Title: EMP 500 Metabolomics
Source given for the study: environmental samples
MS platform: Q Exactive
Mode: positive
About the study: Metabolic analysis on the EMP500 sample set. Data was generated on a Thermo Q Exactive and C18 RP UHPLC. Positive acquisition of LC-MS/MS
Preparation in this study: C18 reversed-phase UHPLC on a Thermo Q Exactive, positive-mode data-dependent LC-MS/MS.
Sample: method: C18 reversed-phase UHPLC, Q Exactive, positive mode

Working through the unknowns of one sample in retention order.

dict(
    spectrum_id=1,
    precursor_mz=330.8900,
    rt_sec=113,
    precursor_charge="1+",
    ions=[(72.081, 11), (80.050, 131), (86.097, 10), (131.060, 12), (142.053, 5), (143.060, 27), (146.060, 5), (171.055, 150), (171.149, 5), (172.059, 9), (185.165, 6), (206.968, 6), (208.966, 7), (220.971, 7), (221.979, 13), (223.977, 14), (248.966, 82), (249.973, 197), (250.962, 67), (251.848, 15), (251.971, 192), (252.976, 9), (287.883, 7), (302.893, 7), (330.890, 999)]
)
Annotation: Likely inorganic or metal-containing ion.

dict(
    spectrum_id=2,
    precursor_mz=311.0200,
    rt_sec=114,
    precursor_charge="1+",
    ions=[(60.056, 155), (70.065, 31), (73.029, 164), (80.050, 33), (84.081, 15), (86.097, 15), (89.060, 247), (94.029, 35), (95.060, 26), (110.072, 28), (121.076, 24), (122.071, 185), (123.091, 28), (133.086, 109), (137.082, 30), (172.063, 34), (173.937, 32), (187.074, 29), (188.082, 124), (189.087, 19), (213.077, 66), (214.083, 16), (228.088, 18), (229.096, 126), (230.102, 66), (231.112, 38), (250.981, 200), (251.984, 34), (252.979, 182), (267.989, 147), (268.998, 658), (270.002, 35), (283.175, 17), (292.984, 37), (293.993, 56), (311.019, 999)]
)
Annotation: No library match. No confident formula. Small ions: 89.060 C4H9O2+, 73.029 C3H5O2+. Commonly read as 89.060 (polyethylene glycol unit), though other structures fit.

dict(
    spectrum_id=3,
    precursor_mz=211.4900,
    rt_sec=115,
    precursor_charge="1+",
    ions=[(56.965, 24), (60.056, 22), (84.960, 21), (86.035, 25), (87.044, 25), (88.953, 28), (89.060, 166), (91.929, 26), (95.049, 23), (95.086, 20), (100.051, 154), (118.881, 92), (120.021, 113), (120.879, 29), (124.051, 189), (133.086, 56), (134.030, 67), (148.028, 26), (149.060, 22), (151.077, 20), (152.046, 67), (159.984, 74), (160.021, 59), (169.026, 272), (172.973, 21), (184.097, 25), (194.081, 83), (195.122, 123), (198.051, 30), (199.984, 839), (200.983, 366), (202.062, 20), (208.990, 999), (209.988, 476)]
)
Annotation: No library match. No confident formula.

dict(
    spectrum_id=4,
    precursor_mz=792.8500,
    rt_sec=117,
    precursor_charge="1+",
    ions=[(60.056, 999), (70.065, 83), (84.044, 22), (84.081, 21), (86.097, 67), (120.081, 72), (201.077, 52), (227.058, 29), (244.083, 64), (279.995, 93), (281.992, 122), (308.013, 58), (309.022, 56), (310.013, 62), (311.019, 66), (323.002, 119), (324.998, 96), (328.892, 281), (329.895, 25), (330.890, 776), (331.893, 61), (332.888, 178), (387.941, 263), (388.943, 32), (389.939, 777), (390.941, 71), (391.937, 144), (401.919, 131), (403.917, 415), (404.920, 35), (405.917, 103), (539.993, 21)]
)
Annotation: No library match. No confident formula. Small ions: 120.081 C8H10N+, 86.097 C5H12N+, 70.065 C4H8N+.

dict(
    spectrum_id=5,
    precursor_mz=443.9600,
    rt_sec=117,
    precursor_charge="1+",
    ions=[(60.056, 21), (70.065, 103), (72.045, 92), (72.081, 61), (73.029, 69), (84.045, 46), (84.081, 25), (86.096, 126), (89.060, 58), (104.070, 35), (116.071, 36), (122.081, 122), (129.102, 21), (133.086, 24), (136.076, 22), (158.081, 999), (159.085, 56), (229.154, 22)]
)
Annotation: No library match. No confident formula. Small ions: 158.081 C7H12NO3+, 122.081 C4H12NO3+, 89.060 C4H9O2+, 86.096 C5H12N+, 73.029 C3H5O2+, 72.081 C4H10N+, 72.045 C3H6NO+, 70.065 C4H8N+.

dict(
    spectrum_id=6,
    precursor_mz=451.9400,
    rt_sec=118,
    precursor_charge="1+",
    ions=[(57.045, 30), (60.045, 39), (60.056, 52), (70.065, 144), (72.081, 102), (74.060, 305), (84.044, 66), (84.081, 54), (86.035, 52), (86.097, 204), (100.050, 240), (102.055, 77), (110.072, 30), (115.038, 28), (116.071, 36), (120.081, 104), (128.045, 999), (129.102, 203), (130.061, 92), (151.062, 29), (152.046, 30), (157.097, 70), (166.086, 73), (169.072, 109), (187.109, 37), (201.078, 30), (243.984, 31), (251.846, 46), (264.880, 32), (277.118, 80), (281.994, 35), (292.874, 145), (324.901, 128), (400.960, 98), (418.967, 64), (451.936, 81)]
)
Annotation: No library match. No confident formula. Small ions: 120.081 C8H10N+, 102.055 C4H8NO2+, 100.050 C3H6N3O+, 86.097 C5H12N+, 84.081 C5H10N+, 84.044 C4H6NO+, 74.060 C3H8NO+, 72.081 C4H10N+, 70.065 C4H8N+. Commonly read as 86.097 (leucine or isoleucine immonium), though other structures fit.

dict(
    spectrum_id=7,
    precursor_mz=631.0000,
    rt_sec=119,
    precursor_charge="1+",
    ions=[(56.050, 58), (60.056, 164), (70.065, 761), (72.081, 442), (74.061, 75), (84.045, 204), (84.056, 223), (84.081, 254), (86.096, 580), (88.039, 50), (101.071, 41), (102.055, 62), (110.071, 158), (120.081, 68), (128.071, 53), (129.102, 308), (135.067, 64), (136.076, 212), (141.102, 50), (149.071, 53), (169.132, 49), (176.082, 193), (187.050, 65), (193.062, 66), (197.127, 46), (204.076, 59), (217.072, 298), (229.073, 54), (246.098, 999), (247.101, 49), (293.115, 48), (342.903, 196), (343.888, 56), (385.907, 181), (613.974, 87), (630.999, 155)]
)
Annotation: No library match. No confident formula. Small ions: 141.102 C7H13N2O+, 136.076 C8H10NO+, 128.071 C6H10NO2+, 120.081 C8H10N+, 102.055 C4H8NO2+, 88.039 C3H6NO2+, 86.096 C5H12N+, 84.081 C5H10N+, 84.045 C4H6NO+, 74.061 C3H8NO+, 72.081 C4H10N+, 70.065 C4H8N+, 56.050 C3H6N+. Commonly read as 136.076 (tyrosine immonium), 86.096 (leucine or isoleucine immonium), 84.081 (lysine or pipecolate immonium), though other structures fit.

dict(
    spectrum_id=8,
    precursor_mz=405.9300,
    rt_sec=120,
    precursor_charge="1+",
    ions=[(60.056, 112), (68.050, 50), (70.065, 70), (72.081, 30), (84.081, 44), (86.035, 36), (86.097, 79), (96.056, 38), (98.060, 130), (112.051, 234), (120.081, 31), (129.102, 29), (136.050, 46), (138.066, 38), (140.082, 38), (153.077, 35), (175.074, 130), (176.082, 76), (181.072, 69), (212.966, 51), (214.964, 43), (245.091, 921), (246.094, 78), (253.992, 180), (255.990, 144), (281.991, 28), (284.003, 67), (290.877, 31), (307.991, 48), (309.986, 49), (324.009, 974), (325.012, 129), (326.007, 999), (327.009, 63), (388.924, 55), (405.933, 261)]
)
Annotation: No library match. No confident formula. Small ions: 112.051 C4H6N3O+, 98.060 C5H8NO+, 86.097 C5H12N+, 70.065 C4H8N+.

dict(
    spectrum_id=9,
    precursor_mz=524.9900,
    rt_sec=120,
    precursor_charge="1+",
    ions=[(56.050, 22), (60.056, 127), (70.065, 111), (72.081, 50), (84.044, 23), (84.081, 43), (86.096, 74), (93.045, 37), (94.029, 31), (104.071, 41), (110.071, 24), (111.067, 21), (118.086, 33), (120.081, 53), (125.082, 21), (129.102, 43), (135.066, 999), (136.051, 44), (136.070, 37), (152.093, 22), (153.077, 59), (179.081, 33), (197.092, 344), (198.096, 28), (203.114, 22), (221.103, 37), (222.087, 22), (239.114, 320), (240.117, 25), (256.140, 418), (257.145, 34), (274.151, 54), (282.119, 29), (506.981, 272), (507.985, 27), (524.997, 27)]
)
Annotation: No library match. No confident formula. Losses from the precursor: H2O to 506.981. Small ions: 120.081 C8H10N+, 86.096 C5H12N+, 72.081 C4H10N+, 70.065 C4H8N+.

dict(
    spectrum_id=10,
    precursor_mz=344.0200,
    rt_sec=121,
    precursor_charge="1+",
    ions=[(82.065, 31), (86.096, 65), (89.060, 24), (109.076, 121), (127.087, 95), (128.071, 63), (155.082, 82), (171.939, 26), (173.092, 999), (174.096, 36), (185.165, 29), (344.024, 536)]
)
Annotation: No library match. No confident formula. Small ions: 109.076 C6H9N2+, 86.096 C5H12N+.

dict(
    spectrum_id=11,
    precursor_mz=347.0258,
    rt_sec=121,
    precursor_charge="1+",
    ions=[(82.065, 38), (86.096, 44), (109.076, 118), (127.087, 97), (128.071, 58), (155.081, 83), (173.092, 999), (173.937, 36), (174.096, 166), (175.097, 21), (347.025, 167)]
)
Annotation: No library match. No confident formula. Small ions: 109.076 C6H9N2+.

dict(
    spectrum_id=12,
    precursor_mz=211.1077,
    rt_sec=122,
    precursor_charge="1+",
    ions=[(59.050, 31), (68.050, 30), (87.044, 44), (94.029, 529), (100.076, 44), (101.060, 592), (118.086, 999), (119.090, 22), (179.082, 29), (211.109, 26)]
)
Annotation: [M+H]+ of C10H14N2O3; best candidate, uncertain: methyl 4-(1H-pyrrole-2-carbonylamino)butanoate, COC(=O)CCCNC(=O)c1ccc[nH]1.
Structure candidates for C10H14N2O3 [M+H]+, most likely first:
methyl 4-(1H-pyrrole-2-carbonylamino)butanoate, COC(=O)CCCNC(=O)c1ccc[nH]1 0.60
none of these 0.40
Peak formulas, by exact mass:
87.044 C4H7O2+
94.029 C5H4NO+
100.076 C5H10NO+
101.060 C5H9O2+
118.086 C5H12NO2+ (loss of C5H3NO)
211.109 C10H15N2O3+ (precursor)

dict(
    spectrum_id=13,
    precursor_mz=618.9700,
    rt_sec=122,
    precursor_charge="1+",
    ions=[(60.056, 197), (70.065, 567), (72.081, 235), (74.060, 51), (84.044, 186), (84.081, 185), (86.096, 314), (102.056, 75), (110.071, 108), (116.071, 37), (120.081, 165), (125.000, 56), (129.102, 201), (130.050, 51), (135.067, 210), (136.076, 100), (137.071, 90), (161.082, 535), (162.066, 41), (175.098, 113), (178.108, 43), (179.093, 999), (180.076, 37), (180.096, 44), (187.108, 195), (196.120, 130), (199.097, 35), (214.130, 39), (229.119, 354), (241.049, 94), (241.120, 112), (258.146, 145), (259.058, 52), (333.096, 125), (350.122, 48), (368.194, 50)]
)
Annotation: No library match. No confident formula. Small ions: 130.050 C5H8NO3+, 120.081 C8H10N+, 102.056 C4H8NO2+, 86.096 C5H12N+, 84.081 C5H10N+, 84.044 C4H6NO+, 74.060 C3H8NO+, 72.081 C4H10N+, 70.065 C4H8N+. Commonly read as 120.081 (phenylalanine immonium), 86.096 (leucine or isoleucine immonium), 84.081 (lysine or pipecolate immonium), though other structures fit.

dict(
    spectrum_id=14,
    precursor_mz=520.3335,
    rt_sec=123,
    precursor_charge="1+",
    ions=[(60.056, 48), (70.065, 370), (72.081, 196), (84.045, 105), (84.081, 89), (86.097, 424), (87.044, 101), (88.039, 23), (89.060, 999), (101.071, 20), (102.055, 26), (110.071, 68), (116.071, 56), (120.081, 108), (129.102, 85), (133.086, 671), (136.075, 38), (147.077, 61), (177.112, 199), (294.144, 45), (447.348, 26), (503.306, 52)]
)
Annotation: Tentative composition C22H50NO12+.
Peak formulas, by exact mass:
87.044 C4H7O2+
89.060 C4H9O2+
133.086 C6H13O3+
177.112 C8H17O4+
503.306 C22H47O12+ (loss of NH3)

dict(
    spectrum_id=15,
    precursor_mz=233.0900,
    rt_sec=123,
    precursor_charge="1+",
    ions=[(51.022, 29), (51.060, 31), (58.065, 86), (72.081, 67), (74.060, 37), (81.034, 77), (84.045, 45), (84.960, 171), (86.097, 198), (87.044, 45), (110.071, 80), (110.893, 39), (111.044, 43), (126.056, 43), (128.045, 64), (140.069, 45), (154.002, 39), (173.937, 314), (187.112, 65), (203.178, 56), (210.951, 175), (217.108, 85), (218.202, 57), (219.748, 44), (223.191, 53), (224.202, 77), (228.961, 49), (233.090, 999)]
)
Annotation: Ion formula C10H14N2NaO3+; adduct and structure open. This ion alone may not settle the call.

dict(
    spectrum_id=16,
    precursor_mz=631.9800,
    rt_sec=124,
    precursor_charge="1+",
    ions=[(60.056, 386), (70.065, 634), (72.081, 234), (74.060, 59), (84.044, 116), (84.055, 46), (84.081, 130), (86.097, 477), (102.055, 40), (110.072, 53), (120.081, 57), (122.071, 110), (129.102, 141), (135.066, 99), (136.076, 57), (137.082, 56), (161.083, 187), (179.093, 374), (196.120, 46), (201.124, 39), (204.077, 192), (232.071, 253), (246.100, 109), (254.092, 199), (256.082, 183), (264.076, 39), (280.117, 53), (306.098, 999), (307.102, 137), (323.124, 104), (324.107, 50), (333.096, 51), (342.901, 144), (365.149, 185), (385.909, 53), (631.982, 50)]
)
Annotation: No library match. No confident formula. Small ions: 136.076 C8H10NO+, 129.102 C6H13N2O+, 122.071 C6H8N3+, 120.081 C8H10N+, 86.097 C5H12N+, 84.081 C5H10N+, 84.044 C4H6NO+, 74.060 C3H8NO+, 72.081 C4H10N+, 70.065 C4H8N+. Commonly read as 86.097 (leucine or isoleucine immonium), 70.065 (proline immonium), though other structures fit.
